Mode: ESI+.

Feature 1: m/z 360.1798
{"ions": {"105.033": [0.28, "C7H5O+"],"123.047": 0.10,"140.066": 0.11,"163.075": [1.00, "C10H11O2+"],"163.108": 0.11,"164.079": 0.24,"197.022": 0.10,"199.058": 0.27,"199.086": 0.10,"201.087": 0.09,"211.125": 0.11,"227.097": 0.10,"258.107": 0.11,"265.095": 0.10,"322.203": 0.09,"323.071": 0.10,"329.012": 0.09,"336.873": 0.10}}
-> Tentative composition C20H26NO5+. This scan alone may not settle the call. Confidence 0.87. RT 127 s.
Ranked candidates for C20H22O5 [M+NH4]+: Di(propylene glycol) dibenzoate, CC(COCC(C)OC(=O)c1ccccc1)OC(=O)c1ccccc1 (0.30); 3-(2-benzoyloxypropoxy)propyl benzoate, CC(COCCCOC(=O)c1ccccc1)OC(=O)c1ccccc1 (0.05); not listed (0.65)

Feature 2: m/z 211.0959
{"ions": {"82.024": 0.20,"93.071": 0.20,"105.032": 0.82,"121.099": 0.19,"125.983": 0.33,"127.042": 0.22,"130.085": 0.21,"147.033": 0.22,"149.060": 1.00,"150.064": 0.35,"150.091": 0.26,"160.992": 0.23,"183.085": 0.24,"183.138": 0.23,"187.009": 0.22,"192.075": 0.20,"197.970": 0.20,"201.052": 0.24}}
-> Tentative composition C11H15O4+. This scan alone may not settle the call. Much of the strong signal is not assigned to this ion. RT 128 s.

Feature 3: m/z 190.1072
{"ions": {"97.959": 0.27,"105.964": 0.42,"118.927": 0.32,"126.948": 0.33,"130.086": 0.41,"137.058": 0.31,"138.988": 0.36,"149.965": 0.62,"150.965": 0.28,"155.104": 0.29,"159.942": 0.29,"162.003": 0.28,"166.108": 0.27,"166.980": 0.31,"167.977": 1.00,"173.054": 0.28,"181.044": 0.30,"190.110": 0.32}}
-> Tentative composition C8H16NO4+. Much of the strong signal is not assigned to this ion. RT 129 s.

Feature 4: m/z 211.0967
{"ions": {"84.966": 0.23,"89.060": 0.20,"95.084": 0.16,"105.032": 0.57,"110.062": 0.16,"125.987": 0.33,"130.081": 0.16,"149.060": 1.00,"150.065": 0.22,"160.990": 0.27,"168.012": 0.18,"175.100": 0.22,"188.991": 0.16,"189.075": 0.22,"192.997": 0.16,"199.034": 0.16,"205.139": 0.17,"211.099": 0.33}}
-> Tentative composition C11H15O4+. Much of the strong signal is not assigned to this ion. RT 129 s.

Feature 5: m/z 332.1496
{"ions": {"105.034": [0.10, "C7H5O+"],"118.133": 0.10,"123.078": 0.10,"149.060": [1.00, "C9H9O2+"],"150.063": 0.25,"227.034": 0.09,"242.074": 0.11,"259.040": 0.10,"260.085": 0.08,"267.060": 0.08,"271.739": 0.10,"277.015": 0.08,"291.152": 0.10,"301.163": 0.10,"303.102": 0.12,"309.123": 0.08,"314.050": 0.11,"314.107": 0.09}}
-> Tentative composition C18H22NO5+. Confidence 0.70. RT 130 s.

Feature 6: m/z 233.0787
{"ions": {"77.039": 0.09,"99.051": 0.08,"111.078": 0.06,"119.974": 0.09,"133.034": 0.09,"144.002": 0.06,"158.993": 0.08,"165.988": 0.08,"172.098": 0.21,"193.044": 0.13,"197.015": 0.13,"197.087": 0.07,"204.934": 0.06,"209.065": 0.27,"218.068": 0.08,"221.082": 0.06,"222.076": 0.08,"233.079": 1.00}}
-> Tentative composition C11H14NaO4+. Another ion of the same compound would help confirm this. RT 131 s.

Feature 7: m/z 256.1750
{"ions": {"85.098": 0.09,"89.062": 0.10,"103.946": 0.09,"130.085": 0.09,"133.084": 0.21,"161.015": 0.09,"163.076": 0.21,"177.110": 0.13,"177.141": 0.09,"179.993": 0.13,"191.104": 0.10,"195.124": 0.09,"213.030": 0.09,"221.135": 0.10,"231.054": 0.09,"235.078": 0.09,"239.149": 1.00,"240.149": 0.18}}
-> Losses from the precursor: NH3 to 239.149. No confident formula. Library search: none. RT 132 s.

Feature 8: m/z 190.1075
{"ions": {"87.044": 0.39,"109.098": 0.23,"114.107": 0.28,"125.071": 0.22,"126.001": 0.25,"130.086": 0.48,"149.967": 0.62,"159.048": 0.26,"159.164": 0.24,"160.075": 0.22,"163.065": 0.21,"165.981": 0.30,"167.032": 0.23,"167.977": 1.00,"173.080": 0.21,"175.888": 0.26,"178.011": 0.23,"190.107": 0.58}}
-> The ion is C8H16NO4+. This scan alone may not settle the call. Much of the strong signal is not assigned to this ion. RT 133 s.

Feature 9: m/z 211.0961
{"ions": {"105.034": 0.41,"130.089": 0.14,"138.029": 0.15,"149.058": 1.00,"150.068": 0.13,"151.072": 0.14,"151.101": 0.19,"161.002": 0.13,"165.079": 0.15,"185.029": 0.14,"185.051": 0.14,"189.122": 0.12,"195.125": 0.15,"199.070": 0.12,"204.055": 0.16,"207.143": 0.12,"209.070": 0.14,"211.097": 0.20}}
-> Tentative composition C11H15O4+. Much of the strong signal is not assigned to this ion. RT 134 s.

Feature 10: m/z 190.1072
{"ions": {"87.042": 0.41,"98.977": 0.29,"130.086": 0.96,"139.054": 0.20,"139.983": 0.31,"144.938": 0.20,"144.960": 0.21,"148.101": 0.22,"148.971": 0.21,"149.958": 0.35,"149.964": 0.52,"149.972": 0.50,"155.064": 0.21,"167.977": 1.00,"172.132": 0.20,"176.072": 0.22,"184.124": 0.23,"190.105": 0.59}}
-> Losses from the precursor: C2H4O2 to 130.086. No confident formula. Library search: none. RT 134 s.

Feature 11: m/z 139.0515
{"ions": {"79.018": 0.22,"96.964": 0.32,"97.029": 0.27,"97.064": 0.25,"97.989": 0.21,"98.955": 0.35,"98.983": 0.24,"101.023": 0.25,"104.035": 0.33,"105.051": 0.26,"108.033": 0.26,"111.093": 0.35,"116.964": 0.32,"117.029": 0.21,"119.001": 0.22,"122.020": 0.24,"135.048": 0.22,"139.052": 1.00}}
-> Low-mass fragments fit 79.018 C5H3O+. No confident formula. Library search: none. RT 134 s.

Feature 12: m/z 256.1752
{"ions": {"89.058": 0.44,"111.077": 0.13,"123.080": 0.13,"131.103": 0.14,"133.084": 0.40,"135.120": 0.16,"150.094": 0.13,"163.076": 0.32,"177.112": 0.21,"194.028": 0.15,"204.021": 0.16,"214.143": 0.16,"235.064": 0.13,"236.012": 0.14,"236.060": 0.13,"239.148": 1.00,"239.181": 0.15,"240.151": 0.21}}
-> Losses from the precursor: NH3 to 239.148. No confident formula. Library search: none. RT 135 s.

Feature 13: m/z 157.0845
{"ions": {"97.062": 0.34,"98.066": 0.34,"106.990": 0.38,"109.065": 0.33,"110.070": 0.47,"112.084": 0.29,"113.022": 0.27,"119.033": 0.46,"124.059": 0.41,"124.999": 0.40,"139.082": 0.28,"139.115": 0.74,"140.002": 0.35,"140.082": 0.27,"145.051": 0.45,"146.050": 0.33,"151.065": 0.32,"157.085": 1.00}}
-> Tentative composition C6H14NaO3+. This spectrum alone may not be enough to confirm it. Much of the strong signal is not assigned to this ion. RT 136 s.

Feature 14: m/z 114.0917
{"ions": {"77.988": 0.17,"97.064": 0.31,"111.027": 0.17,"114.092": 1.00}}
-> The ion is C6H12NO+. RT 137 s.

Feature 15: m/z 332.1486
{"ions": {"101.059": [0.10, "C5H9O2+"],"105.032": [0.10, "C7H5O+"],"128.052": 0.12,"130.157": 0.16,"133.135": 0.09,"149.060": [1.00, "C9H9O2+"],"150.063": 0.10,"151.038": [0.09, "C8H7O3+"],"166.013": [0.08, "C7H4NO4+"],"172.049": 0.10,"172.096": [0.09, "C8H14NO3+"],"179.005": 0.09,"180.113": 0.11,"199.189": 0.08,"211.136": 0.08,"231.084": 0.09,"239.069": [0.11, "C15H11O3+ (loss of C3H11NO2)"],"261.034": 0.09}}
-> Tentative composition C18H22NO5+. This scan alone may not settle the call. Confidence 0.77. RT 138 s.

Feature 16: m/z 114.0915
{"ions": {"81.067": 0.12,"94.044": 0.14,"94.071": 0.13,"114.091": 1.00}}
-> Tentative composition C6H12NO+. RT 138 s.

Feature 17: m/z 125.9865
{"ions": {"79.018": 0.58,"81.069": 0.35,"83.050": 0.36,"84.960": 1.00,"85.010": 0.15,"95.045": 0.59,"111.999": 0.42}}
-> Low-mass fragments fit 79.018 C5H3O+. No confident formula. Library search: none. RT 139 s.

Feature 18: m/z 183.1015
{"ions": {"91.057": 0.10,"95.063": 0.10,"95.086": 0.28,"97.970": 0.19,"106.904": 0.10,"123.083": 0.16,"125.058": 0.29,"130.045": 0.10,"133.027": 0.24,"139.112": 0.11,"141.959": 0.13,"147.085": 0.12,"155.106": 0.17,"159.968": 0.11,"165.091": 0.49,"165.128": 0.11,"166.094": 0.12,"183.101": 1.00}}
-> The ion is C10H15O3+. RT 139 s.

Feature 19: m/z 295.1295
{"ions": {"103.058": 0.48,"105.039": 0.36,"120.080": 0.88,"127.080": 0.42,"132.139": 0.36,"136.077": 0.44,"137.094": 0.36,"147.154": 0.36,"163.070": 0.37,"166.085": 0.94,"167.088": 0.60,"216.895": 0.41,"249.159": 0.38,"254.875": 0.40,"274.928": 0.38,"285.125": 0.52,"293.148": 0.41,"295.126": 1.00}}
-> Tentative composition C14H19N2O5+. RT 140 s.

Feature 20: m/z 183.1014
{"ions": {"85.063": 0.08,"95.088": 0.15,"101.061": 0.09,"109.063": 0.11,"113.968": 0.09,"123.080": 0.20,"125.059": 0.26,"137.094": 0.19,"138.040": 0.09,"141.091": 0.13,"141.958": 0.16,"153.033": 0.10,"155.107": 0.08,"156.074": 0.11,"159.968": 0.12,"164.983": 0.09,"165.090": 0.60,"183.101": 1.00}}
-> The ion is C10H15O3+. RT 140 s.

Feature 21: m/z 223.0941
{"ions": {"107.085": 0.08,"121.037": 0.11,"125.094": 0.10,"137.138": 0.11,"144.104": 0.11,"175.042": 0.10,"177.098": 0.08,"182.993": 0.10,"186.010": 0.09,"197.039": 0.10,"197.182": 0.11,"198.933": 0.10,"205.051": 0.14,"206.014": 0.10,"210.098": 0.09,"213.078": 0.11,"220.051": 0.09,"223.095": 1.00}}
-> Tentative composition C10H16NaO4+. Another ion of the same compound would help confirm this. RT 142 s.

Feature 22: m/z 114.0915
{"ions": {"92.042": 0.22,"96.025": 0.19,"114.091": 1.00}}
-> The ion is C6H12NO+. This scan alone may not settle the call. RT 143 s.

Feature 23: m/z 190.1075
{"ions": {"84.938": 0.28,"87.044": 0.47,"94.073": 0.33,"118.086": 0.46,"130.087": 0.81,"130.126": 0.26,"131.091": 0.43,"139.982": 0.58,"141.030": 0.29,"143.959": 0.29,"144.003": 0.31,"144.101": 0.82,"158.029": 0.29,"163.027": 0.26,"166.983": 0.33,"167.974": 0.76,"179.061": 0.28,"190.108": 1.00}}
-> The ion is C8H16NO4+. Much of the strong signal is not assigned to this ion. RT 143 s.

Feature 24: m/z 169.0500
{"ions": {"77.909": 0.04,"81.897": 0.04,"87.921": 0.03,"93.034": [0.18, "C6H5O+ (loss of C2H4O3)"],"107.050": [0.04, "C7H7O+ (loss of CH2O3)"],"110.035": 0.05,"111.043": [0.03, "C6H7O2+ (loss of C2H2O2)"],"125.011": 0.03,"125.060": [0.27, "C7H9O2+ (loss of CO2)"],"126.031": 0.07,"138.047": 0.04,"140.073": 0.04,"141.055": [0.25, "C7H9O3+ (loss of CO)"],"150.045": 0.04,"151.038": [0.11, "C8H7O3+ (loss of H2O)"],"151.076": 0.03,"167.040": 0.03,"169.050": [1.00, "precursor"]}}
-> Likely formula C8H8O4 ([M+H]+, ion C8H9O4+). Confidence 0.90. RT 145 s.

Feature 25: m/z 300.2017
{"ions": {"89.060": [0.05, "C4H9O2+"],"115.080": 0.05,"133.086": [0.33, "C6H13O3+"],"134.084": 0.07,"137.059": [0.07, "C8H9O2+"],"139.086": 0.05,"157.081": 0.06,"177.115": 0.10,"179.008": 0.06,"195.126": 0.06,"221.140": [0.06, "C10H21O5+ (loss of C2H9NO2)"],"229.036": 0.05,"243.065": 0.06,"260.042": 0.05,"279.110": 0.06,"283.176": [1.00, "C12H27O7+ (loss of NH3)"],"283.213": 0.08,"284.178": 0.07}}
-> Tentatively Hexaethylene glycol, OCCOCCOCCOCCOCCOCCO (C12H26O7, [M+NH4]+). This scan alone may not settle the call. Confidence 0.58. RT 145 s.
Ranked candidates for C12H26O7 [M+NH4]+: Hexaethylene glycol, OCCOCCOCCOCCOCCOCCO (0.58); not listed (0.42)

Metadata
Source: Homo sapiens
Mass spectrometer: maXis (Bruker Daltonics maXis series)
Preparation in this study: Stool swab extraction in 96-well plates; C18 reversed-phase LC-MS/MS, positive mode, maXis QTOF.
Sample: material: human stool
Project: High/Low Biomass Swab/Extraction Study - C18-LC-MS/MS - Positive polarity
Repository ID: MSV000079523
